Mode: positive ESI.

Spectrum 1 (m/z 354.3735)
158.1537:2[C9H20NO+] 172.1694:1 284.2949:31[C18H38NO+ (loss of C5H10)] 285.2984:6 354.3736:100[C23H48NO+ precursor]
What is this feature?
C23H48NO+; most likely C23H47NO as [M+H]+. No structure assigned. (p = 1.00). Observed at 6.2 min.
Candidates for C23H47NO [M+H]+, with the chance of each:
- 0.30 amylamine-C18:0, CCCCCCCCCCCCCCCCCC(=O)NCCCCC
- 0.14 N-(3-methylbutyl)octadecanamide, CCCCCCCCCCCCCCCCCC(=O)NCCC(C)C
- 0.05 CCCCCNC(=O)CCCCCCCCCCCCCCC(C)C (in silico)
- 0.04 CCCCCCCCCCCCCCCCCC(=O)NCC(C)CC (in silico)
- 0.47 not listed

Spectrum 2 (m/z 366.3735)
284.2951:100[C18H38NO+ (loss of C6H10)] 285.2985:19 366.3729:41[C24H48NO+ precursor]
What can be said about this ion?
[M+H]+ of C24H47NO; a weak lead is N-cyclohexyloctadecanamide, CCCCCCCCCCCCCCCCCC(=O)NC1CCCCC1 or something close to it. (p = 0.66). Observed at 6.2 min.
Candidates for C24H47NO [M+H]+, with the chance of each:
- 0.66 N-cyclohexyloctadecanamide, CCCCCCCCCCCCCCCCCC(=O)NC1CCCCC1
- 0.34 not listed

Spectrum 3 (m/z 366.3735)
284.2949:100[C18H38NO+ (loss of C6H10)] 285.2965:16 366.3742:28[C24H48NO+ precursor]
What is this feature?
C24H48NO+; most likely C24H47NO as [M+H]+. No structure assigned. Likely class: Fatty Acyls. This scan alone may not settle the call. (p = 0.88). Observed at 6.0 min.
Candidates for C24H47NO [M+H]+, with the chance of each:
- 0.08 amylamine-C19:1, CCCCCCCCC=CCCCCCCCCC(=O)NCCCCC
- 0.92 not listed

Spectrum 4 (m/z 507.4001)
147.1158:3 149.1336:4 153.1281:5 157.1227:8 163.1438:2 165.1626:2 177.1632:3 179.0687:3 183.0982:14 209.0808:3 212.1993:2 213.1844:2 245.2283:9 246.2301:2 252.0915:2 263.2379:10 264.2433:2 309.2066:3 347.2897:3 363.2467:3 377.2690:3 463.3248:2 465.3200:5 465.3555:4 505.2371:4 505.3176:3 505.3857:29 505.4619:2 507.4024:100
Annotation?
Small ions: 163.1438 C7H19N2O2+, 157.1227 C9H17O2+. Observed at 6.3 min.

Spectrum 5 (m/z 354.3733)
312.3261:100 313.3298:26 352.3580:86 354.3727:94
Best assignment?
C23H48NO+; most likely C23H47NO as [M+H]+. No structure assigned. Observed at 6.4 min.

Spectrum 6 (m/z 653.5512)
145.1052:11 153.0907:7[C9H13O2+] 159.1164:8[C12H15+] 161.1321:9[C12H17+] 181.0866:6[C10H13O3+] 185.1334:10 199.1454:14 209.1352:7 211.1477:11[C16H19+] 213.1629:9[C16H21+] 215.1802:7[C16H23+] 227.1416:14 227.1766:8 229.1635:6 239.1805:6 241.1938:8[C18H25+] 245.1527:29[C16H21O2+] 246.1569:11 247.1680:8[C16H23O2+] 255.2099:7[C19H27+] 269.1356:7 319.2430:23[C24H31+] 326.3392:15 327.3439:6 337.2533:38[C24H33O+] 338.2545:12 339.1426:7 355.2632:82[C24H35O2+] 356.2659:19 397.3108:100[C27H41O2+] 398.3179:22[C27H42O2+•] 405.2995:7[C25H41O4+] 650.4432:6 651.3383:6 651.4443:21 651.4856:14
What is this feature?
Best ion formula, uncertain: C43H73O4+. (p = 0.61). Observed at 6.2 min.
Candidates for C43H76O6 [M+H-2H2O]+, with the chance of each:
- 0.24 CCCCCCCCCCCCCCCCCCC(=O)OC1CCC2(C)C(C1)CC(O)C1C2CC(O)C2(C)C(C(C)CCC(=O)O)CCC12
- 0.76 not listed

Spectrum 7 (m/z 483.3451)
149.1315:3[C11H17+] 153.1258:3[C8H18NaO+] 159.0415:47[C8H8NaO2+] 160.0442:3 163.1488:2 167.1446:2 226.2169:2 237.2191:2 265.2545:2 347.2928:29 348.2963:9 441.2972:2 480.3798:2 481.3867:51 483.3449:100[C29H48NaO4+ precursor]
Which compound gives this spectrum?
Best ion formula, uncertain: C29H48NaO4+. Another ion of the same compound would help confirm this. (p = 0.89). Observed at 6.3 min.

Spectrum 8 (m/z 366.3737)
158.1523:4 163.0715:3 165.0541:4 179.0676:3 181.0857:3 183.0635:4 184.1745:3 193.0856:4 195.0993:4 198.1873:6 209.0791:6 212.2034:4 221.1185:3 237.1100:8 284.2942:88[C18H38NO+ (loss of C6H10)] 285.2979:17 298.3109:58[C19H40NO+ (loss of C5H8)] 299.3157:13 309.1659:3 311.1762:3 324.3280:4 366.3736:100[C24H48NO+ precursor]
Best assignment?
C24H48NO+; most likely C24H47NO as [M+H]+. No structure assigned. This scan alone may not settle the call. (p = 0.72). Observed at 6.3 min.

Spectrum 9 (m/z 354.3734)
158.1532:2[C9H20NO+] 172.1694:1 284.2951:28[C18H38NO+ (loss of C5H10)] 285.2983:6 354.3735:100[C23H48NO+ precursor]
Identity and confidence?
[M+H]+ of C23H47NO; probably amylamine-C18:0, CCCCCCCCCCCCCCCCCC(=O)NCCCCC or a near isomer. Likely class: Fatty Acyls. (p = 0.81). Observed at 6.1 min.
Candidates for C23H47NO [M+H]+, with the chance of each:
- 0.47 amylamine-C18:0, CCCCCCCCCCCCCCCCCC(=O)NCCCCC
- 0.08 N-(3-methylbutyl)octadecanamide, CCCCCCCCCCCCCCCCCC(=O)NCCC(C)C
- 0.03 N-pentan-3-yloctadecanamide, CCCCCCCCCCCCCCCCCC(=O)NC(CC)CC
- 0.42 not listed

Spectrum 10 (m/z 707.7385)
352.3576:16[C23H46NO+] 353.3616:4 354.3728:100[C23H48NO+] 355.3767:25 356.3798:3
Identity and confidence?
[2M+H]+ of C23H47NO; probably amylamine-C18:0, CCCCCCCCCCCCCCCCCC(=O)NCCCCC or a near isomer. Another ion of the same compound would help confirm this. (p = 0.70). Observed at 6.1 min.

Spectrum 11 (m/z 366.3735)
268.2629:4 284.2946:100[C18H38NO+ (loss of C6H10)] 285.2983:21 338.3427:5[C22H44NO+ (loss of C2H4)] 366.3734:28[C24H48NO+ precursor]
Which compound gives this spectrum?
[M+H]+ of C24H47NO; a weak lead is N-cyclohexyloctadecanamide, CCCCCCCCCCCCCCCCCC(=O)NC1CCCCC1 or something close to it. (p = 0.65). Observed at 6.0 min.
Candidates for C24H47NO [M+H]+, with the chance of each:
- 0.65 N-cyclohexyloctadecanamide, CCCCCCCCCCCCCCCCCC(=O)NC1CCCCC1
- 0.35 not listed

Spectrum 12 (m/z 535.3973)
147.1158:1[C11H15+] 149.1325:2[C11H17+] 155.0687:1[C6H12NaO3+] 163.1470:1[C12H19+] 167.1406:1[C9H20NaO+] 175.1478:2[C13H19+] 181.0831:1[C8H14NaO3+] 195.0986:1[C9H16NaO3+] 209.1154:3[C10H18NaO3+] 210.1159:1 219.2067:1 225.1456:1[C11H22NaO3+] 237.1123:1[C13H17O4+] 245.2253:1[C18H29+] 251.1259:13[C12H20NaO4+] 252.1271:2 253.1393:1 263.2386:2 265.1404:1[C13H22NaO4+] 265.1829:1 267.0041:1 267.1582:1[C15H23O4+] 293.1408:1 321.2384:1[C18H34NaO3+] 322.2450:1 323.2188:1[C17H32NaO4+] 325.3156:1 355.0694:1 363.1802:1 421.3290:17 422.3338:4 423.3375:1 532.3899:2 532.4512:1 533.4160:16 535.3978:100[C30H56NaO6+ precursor]
What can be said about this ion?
Best ion formula, uncertain: C30H56NaO6+. (p = 0.68). Observed at 6.5 min.

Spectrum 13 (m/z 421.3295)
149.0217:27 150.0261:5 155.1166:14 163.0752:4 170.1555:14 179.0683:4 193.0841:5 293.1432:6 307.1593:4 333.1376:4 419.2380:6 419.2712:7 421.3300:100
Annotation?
Composition C24H46NaO4+; not identified further. Another ion of the same compound would help confirm this. Observed at 6.0 min.

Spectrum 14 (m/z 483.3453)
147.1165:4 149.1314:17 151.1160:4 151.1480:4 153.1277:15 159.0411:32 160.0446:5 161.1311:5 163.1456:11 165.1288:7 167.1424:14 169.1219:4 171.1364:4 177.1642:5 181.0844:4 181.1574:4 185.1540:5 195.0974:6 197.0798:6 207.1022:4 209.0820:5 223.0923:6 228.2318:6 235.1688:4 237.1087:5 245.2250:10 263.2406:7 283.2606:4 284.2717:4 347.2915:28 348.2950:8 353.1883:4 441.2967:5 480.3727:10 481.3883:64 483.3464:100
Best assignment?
Small ions: 153.1277 C10H17O+, 151.1480 C11H19+, 147.1165 C11H15+. Observed at 6.1 min.

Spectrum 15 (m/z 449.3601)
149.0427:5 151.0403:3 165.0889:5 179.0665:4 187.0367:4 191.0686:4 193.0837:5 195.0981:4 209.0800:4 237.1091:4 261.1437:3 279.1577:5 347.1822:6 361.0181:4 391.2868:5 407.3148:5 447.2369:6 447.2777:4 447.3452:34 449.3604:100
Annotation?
Composition C26H50NaO4+; not identified further. Another ion of the same compound would help confirm this. Observed at 6.6 min.

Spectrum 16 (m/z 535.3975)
149.1306:1 163.1501:1 195.0954:1 197.1156:1[C9H18NaO3+] 209.1148:3[C10H18NaO3+] 211.1304:6[C10H20NaO3+] 212.1330:1 237.1079:1 245.2247:2 251.1254:14[C12H20NaO4+] 252.1297:2 263.2378:1[C18H31O+] 265.1403:1 267.1207:1 269.1334:1 321.2419:2[C20H33O3+] 345.2794:2 421.3295:15 422.3295:4 423.3302:1 532.3905:3 533.4157:25 535.3967:100[C30H56NaO6+ precursor]
What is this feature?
Best ion formula, uncertain: C30H56NaO6+. (p = 0.68). Observed at 6.4 min.

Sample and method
MS platform: maXis
Run type: standard
Material: synthetic acyl ester mixture with fatty acid C18:0
Method: LC-MS/MS, maXis Q-ToF, positive mode
Project: Synthetic mixtures of acyl esters
Tags: acyl esters, lipid
Accession: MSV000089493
